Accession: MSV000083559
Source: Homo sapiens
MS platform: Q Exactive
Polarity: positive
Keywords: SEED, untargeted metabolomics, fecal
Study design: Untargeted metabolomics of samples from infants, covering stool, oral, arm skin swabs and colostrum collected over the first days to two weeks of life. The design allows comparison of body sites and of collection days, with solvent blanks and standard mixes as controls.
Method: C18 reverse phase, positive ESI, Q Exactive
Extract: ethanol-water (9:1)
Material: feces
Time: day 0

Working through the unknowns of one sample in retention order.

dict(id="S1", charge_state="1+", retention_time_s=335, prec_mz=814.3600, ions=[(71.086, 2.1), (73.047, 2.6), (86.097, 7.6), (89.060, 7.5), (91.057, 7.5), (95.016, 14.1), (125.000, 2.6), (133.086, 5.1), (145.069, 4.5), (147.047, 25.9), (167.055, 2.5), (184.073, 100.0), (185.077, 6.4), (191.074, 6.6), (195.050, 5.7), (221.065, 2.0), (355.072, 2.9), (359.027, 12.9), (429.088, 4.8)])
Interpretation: Low-mass fragments fit 133.086 C6H13O3+, 89.060 C4H9O2+, 86.097 C5H12N+.

dict(id="S2", charge_state="1+", retention_time_s=336, prec_mz=551.3917, ions=[(54.994, 1.0), (57.070, 7.6, "C4H9+"), (59.050, 1.0, "C3H7O+"), (69.070, 2.4, "C5H9+"), (71.086, 6.5, "C5H11+"), (73.029, 1.2, "C3H5O2+"), (81.070, 1.1, "C6H9+"), (85.101, 2.2, "C6H13+"), (87.044, 1.7, "C4H7O2+"), (89.060, 5.1), (95.086, 5.2, "C7H11+"), (97.101, 2.1, "C7H13+"), (99.117, 1.1, "C7H15+"), (133.085, 1.9), (183.138, 1.5, "C11H19O2+"), (211.095, 12.9, "C9H16NaO4+"), (239.915, 1.1), (241.915, 1.2), (267.120, 2.1, "C12H20NaO5+"), (551.392, 100.0, "C30H56NaO7+ precursor")])
Interpretation: Tentative composition C30H56NaO7+. (p = 0.51)

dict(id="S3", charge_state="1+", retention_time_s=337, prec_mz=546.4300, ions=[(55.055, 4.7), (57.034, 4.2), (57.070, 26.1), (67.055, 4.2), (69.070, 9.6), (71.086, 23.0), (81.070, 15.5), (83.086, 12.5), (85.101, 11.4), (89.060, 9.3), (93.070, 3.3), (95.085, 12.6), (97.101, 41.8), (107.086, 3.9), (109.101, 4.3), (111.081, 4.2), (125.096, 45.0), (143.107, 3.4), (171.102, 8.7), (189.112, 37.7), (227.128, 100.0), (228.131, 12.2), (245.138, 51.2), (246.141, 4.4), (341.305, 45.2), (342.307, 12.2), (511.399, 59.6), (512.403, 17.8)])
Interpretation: Low-mass fragments fit 97.101 C7H13+, 95.085 C7H11+, 89.060 C4H9O2+, 85.101 C6H13+, 83.086 C6H11+, 81.070 C6H9+, 71.086 C5H11+, 69.070 C5H9+, 57.070 C4H9+.

dict(id="S4", charge_state="1+", retention_time_s=338, prec_mz=337.1042, ions=[(54.930, 1.4), (55.055, 2.0, "C4H7+"), (57.070, 3.5, "C4H9+"), (69.070, 1.8, "C5H9+"), (71.086, 3.0, "C5H11+"), (73.029, 2.5, "C3H5O2+"), (77.972, 1.5), (81.070, 2.3, "C6H9+"), (89.060, 1.9), (97.101, 2.3, "C7H13+"), (117.905, 1.4), (254.143, 2.2), (256.264, 8.5), (296.152, 3.4), (337.104, 100.0, "C18H18NaO5+ precursor")])
Interpretation: Tentative composition C18H18NaO5+. A better scan would help confirm this. (p = 0.74)

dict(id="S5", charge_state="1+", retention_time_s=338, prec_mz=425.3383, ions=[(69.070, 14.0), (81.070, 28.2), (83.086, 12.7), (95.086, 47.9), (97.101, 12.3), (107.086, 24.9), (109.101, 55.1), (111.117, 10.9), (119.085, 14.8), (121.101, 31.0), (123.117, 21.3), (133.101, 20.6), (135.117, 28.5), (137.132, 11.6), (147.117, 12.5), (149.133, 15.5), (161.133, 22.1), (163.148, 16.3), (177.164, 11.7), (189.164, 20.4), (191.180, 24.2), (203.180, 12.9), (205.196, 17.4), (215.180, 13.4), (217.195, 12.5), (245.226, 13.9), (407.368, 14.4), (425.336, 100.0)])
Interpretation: Low-mass fragments fit 163.148 C12H19+, 161.133 C12H17+, 149.133 C11H17+, 147.117 C11H15+, 137.132 C10H17+, 135.117 C10H15+, 133.101 C10H13+, 123.117 C9H15+, 121.101 C9H13+, 119.085 C9H11+, 111.117 C8H15+, 109.101 C8H13+, 107.086 C8H11+, 97.101 C7H13+, 95.086 C7H11+, 83.086 C6H11+, 81.070 C6H9+, 69.070 C5H9+. Ranked ion formulas (unconfirmed): C24H45N2O4+ (score 0.49, explains 96%).

dict(id="S6", charge_state="1+", retention_time_s=340, prec_mz=489.3537, ions=[(233.115, 100.0, "C12H18NaO3+"), (234.118, 8.4), (249.068, 3.0), (305.129, 13.6), (361.193, 32.6), (417.256, 18.6), (473.317, 12.6), (489.354, 26.1, "C28H50NaO5+ precursor")])
Interpretation: C28H50NaO5+; most likely C28H50O5 as [M+Na]+. No structure assigned. A better scan would help confirm this. (p = 0.81)

dict(id="S7", charge_state="1+", retention_time_s=341, prec_mz=472.3997, ions=[(83.049, 2.6), (93.070, 6.0, "C7H9+"), (95.049, 100.0, "C6H7O+"), (96.052, 5.4), (111.081, 41.1, "C7H11O+"), (112.084, 2.1), (113.060, 13.6, "C6H9O2+"), (135.080, 6.6, "C9H11O+"), (153.091, 50.4, "C9H13O2+"), (154.094, 4.7), (249.067, 2.1), (305.130, 5.6), (361.193, 14.0), (417.254, 5.3)])
Interpretation: C27H54NO5+; most likely C27H50O5 as [M+NH4]+. No structure assigned. A better scan would help confirm this. (p = 0.76)

dict(id="S8", charge_state="1+", retention_time_s=342, prec_mz=475.2974, ions=[(57.070, 27.2, "C4H9+"), (71.086, 3.8), (78.879, 2.8), (81.070, 3.3), (82.047, 2.8), (89.059, 7.0), (95.049, 4.4, "C6H7O+"), (97.101, 2.7), (109.101, 3.3), (113.060, 3.2), (167.819, 2.9), (197.153, 3.9), (235.052, 14.8, "C12H12O3P+"), (251.047, 65.9, "C12H12O4P+"), (252.049, 5.7), (291.114, 29.7, "C16H20O3P+"), (293.341, 3.1), (307.108, 56.2, "C16H20O4P+"), (308.112, 4.8), (325.231, 3.2), (341.011, 3.2), (347.177, 60.9, "C20H28O3P+"), (362.201, 3.1), (363.172, 100.0, "C20H28O4P+"), (364.175, 17.9), (403.239, 30.0, "C24H36O3P+"), (419.235, 17.9, "C24H36O4P+"), (459.301, 14.2)])
Interpretation: C28H44O4P+; most likely C28H43O4P as [M+H]+. No structure assigned. Likely class: Organic phosphoric acids and derivatives. (p = 0.85).
Candidates for C28H43O4P [M+H]+, with the chance of each: bis(2,4-ditert-butylphenyl) hydrogen phosphate, CC(C)(C)c1ccc(OP(=O)(O)Oc2ccc(C(C)(C)C)cc2C(C)(C)C)c(C(C)(C)C)c1: 0.30; bis(2,6-ditert-butylphenyl) hydrogen phosphate, CC(C)(C)c1cccc(C(C)(C)C)c1OP(=O)(O)Oc1c(C(C)(C)C)cccc1C(C)(C)C: 0.07; CC(C)(C)CC(C)(C)c1ccc(OP(=O)(O)Oc2ccc(C(C)(C)CC(C)(C)C)cc2)cc1: 0.04; bis(3,5-ditert-butylphenyl) hydrogen phosphate, CC(C)(C)c1cc(OP(=O)(O)Oc2cc(C(C)(C)C)cc(C(C)(C)C)c2)cc(C(C)(C)C)c1: 0.03; other: 0.56

dict(id="S9", charge_state="1+", retention_time_s=342, prec_mz=565.5658, ions=[(57.070, 8.5, "C4H9+"), (61.077, 2.4), (66.026, 2.6), (67.055, 2.2), (69.070, 2.4), (71.086, 14.0, "C5H11+"), (85.101, 9.9, "C6H13+"), (85.116, 2.2), (89.060, 6.8), (109.102, 2.7), (113.060, 4.1, "C6H9O2+"), (133.086, 11.3), (149.097, 2.6), (197.154, 14.9, "C12H21O2+"), (264.268, 8.8, "C18H34N+"), (281.295, 31.2, "C18H37N2+"), (282.279, 100.0, "C18H36NO+"), (283.282, 16.2), (286.954, 2.4), (299.306, 21.2, "C18H39N2O+"), (300.310, 3.0), (309.326, 33.1, "C20H41N2+"), (310.309, 83.3, "C20H40NO+"), (311.313, 15.1), (327.339, 24.6, "C20H43N2O+"), (565.569, 5.3, "C36H73N2O2+ precursor")])
Interpretation: [M+H]+ of C36H72N2O2; probably N-[2-(hexadecanoylamino)ethyl]octadecanamide, CCCCCCCCCCCCCCCCCC(=O)NCCNC(=O)CCCCCCCCCCCCCCC or a near isomer. (p = 0.72).
Candidates for C36H72N2O2 [M+H]+, with the chance of each: N-[2-(hexadecanoylamino)ethyl]octadecanamide, CCCCCCCCCCCCCCCCCC(=O)NCCNC(=O)CCCCCCCCCCCCCCC: 0.72; other: 0.28

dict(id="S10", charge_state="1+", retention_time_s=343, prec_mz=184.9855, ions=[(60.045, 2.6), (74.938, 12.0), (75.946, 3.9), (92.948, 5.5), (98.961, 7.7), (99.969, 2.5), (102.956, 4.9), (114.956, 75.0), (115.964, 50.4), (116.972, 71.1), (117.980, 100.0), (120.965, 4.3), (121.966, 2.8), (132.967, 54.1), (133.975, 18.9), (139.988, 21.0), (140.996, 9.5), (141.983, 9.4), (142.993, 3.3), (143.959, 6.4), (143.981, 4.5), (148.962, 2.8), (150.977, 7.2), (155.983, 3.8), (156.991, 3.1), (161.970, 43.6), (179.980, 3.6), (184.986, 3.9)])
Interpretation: Likely inorganic or metal-containing ion. (p = 0.80)

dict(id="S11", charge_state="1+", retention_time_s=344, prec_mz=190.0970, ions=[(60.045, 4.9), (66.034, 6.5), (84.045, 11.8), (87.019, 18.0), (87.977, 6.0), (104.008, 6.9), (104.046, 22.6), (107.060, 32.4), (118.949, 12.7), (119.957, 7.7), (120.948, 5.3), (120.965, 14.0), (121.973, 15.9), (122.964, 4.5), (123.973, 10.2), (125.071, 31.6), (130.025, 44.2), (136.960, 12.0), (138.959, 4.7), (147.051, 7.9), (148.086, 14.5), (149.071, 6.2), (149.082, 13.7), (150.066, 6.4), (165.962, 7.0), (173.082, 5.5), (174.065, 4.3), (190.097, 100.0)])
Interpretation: C10H12N3O+; most likely C10H11N3O as [M+H]+. No structure assigned.

dict(id="S12", charge_state="1+", retention_time_s=348, prec_mz=395.3680, ions=[(57.070, 50.5, "C4H9+"), (67.055, 14.3, "C5H7+"), (69.070, 28.7, "C5H9+"), (71.086, 36.4, "C5H11+"), (81.070, 68.8, "C6H9+"), (83.086, 21.3, "C6H11+"), (85.101, 32.0, "C6H13+"), (89.060, 25.9), (93.070, 17.3, "C7H9+"), (95.086, 46.4, "C7H11+"), (97.101, 22.6, "C7H13+"), (105.070, 25.0, "C8H9+"), (107.086, 28.3, "C8H11+"), (109.101, 19.2, "C8H13+"), (123.117, 16.8, "C9H15+"), (131.086, 18.3, "C10H11+"), (133.086, 18.0), (133.101, 51.3, "C10H13+"), (135.117, 17.3, "C10H15+"), (145.101, 80.8, "C11H13+"), (147.117, 48.7, "C11H15+"), (159.117, 68.3, "C12H15+"), (161.132, 8.9, "C12H17+"), (173.133, 22.9, "C13H17+"), (185.133, 14.9, "C14H17+"), (195.123, 23.4), (213.164, 17.2, "C16H21+"), (395.367, 100.0, "C29H47+ precursor")])
Interpretation: C29H47+; most likely C29H50O2 as [M+H-2H2O]+. No structure assigned. Likely class: Steroids and steroid derivatives. (p = 0.85)

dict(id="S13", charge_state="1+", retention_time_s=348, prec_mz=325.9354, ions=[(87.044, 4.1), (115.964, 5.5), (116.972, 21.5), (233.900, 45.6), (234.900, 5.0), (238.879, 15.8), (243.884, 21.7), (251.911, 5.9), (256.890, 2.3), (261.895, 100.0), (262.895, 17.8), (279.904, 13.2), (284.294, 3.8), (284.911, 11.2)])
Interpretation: Likely inorganic or metal-containing ion. (p = 0.80)

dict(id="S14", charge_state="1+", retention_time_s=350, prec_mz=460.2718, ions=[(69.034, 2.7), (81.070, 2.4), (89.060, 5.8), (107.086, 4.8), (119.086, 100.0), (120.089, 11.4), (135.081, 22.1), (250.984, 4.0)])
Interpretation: Low-mass fragments fit 119.086 C9H11+, 89.060 C4H9O2+. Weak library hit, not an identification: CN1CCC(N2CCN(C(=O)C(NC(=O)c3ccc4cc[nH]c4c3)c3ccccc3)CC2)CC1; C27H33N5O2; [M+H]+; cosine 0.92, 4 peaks.

dict(id="S15", charge_state="1+", retention_time_s=351, prec_mz=582.5940, ions=[(57.071, 5.8, "C4H9+"), (58.019, 2.9), (59.050, 4.4, "C3H7O+"), (83.086, 3.8), (97.065, 4.2, "C6H9O+"), (105.079, 4.1), (109.101, 3.8), (119.085, 3.7), (281.294, 35.6, "C18H37N2+"), (282.279, 100.0, "C18H36NO+"), (283.282, 13.6), (299.305, 24.8, "C18H39N2O+"), (300.307, 5.7), (537.534, 22.0, "C34H69N2O2+"), (538.538, 6.0)])
Interpretation: Tentative composition C36H76N3O2+. (p = 0.58).
Candidates for C36H72N2O2 [M+NH4]+, with the chance of each: N-[2-(hexadecanoylamino)ethyl]octadecanamide, CCCCCCCCCCCCCCCCCC(=O)NCCNC(=O)CCCCCCCCCCCCCCC: 0.16; other: 0.84

dict(id="S16", charge_state="1+", retention_time_s=353, prec_mz=552.5000, ions=[(69.070, 6.2, "C5H9+"), (81.070, 6.4, "C6H9+"), (83.086, 4.6, "C6H11+"), (105.070, 13.9, "C8H9+"), (109.101, 4.5, "C8H13+"), (119.086, 8.6, "C9H11+"), (132.093, 14.6, "C10H12+•"), (143.085, 6.2, "C11H11+"), (144.093, 13.9, "C11H12+•"), (145.101, 18.2, "C11H13+"), (155.086, 5.0, "C12H11+"), (157.101, 8.8, "C12H13+"), (169.103, 4.7), (183.118, 5.1), (197.133, 8.9, "C15H17+"), (253.195, 14.7, "C19H25+"), (268.224, 4.9), (280.263, 15.9, "C18H34NO+"), (281.294, 36.2), (282.278, 100.0, "C18H36NO+"), (283.281, 16.0), (295.274, 30.9), (296.257, 60.2, "C18H34NO2+"), (297.260, 8.7), (299.305, 6.7), (313.283, 7.7), (358.732, 4.6), (535.517, 4.6)])
Interpretation: Tentative composition C34H66NO4+. (p = 0.60)

dict(id="S17", charge_state="1+", retention_time_s=354, prec_mz=512.4309, ions=[(55.055, 14.7, "C4H7+"), (79.054, 4.1, "C6H7+"), (81.070, 7.7, "C6H9+"), (83.049, 5.5, "C5H7O+"), (83.086, 6.3, "C6H11+"), (85.065, 32.2, "C5H9O+"), (93.070, 4.1, "C7H9+"), (95.086, 5.9, "C7H11+"), (99.044, 100.0, "C5H7O2+"), (100.048, 4.9), (101.060, 38.4, "C5H9O2+"), (105.070, 12.5, "C8H9+"), (111.080, 3.3), (113.060, 31.4, "C6H9O2+"), (119.085, 5.7, "C9H11+"), (129.055, 16.4, "C6H9O3+"), (133.101, 44.8, "C10H13+"), (147.117, 16.9, "C11H15+"), (151.112, 11.5, "C10H15O+"), (157.102, 11.5, "C12H13+"), (165.127, 9.1, "C11H17O+"), (175.112, 55.6, "C12H15O+"), (176.115, 5.6), (193.122, 75.1, "C12H17O2+"), (194.126, 6.4), (211.133, 97.5, "C12H19O3+"), (212.136, 8.7), (447.346, 4.9)])
Interpretation: C30H58NO5+; most likely C30H54O5 as [M+NH4]+. No structure assigned. (p = 0.78)

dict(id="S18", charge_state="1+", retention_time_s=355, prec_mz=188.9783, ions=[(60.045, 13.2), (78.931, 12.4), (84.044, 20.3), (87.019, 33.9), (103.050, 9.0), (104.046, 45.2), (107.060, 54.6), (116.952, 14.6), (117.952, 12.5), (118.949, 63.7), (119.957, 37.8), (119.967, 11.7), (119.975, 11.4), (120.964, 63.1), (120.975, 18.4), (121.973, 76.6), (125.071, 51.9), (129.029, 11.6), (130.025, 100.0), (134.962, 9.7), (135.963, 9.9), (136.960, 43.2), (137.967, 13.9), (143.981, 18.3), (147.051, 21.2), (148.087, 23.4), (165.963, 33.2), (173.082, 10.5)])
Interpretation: Likely inorganic or metal-containing ion. A better scan would help confirm this. (p = 0.78)

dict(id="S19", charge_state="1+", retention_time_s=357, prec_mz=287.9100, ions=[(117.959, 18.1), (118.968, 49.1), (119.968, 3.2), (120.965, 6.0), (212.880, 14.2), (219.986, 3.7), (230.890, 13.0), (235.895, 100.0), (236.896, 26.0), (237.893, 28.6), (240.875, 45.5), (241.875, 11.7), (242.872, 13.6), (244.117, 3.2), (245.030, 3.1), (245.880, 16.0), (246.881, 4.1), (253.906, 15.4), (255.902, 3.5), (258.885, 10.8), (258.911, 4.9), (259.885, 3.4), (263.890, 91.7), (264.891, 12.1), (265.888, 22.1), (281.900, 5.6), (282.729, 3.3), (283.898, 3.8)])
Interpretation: Likely inorganic or metal-containing ion. (p = 0.80)
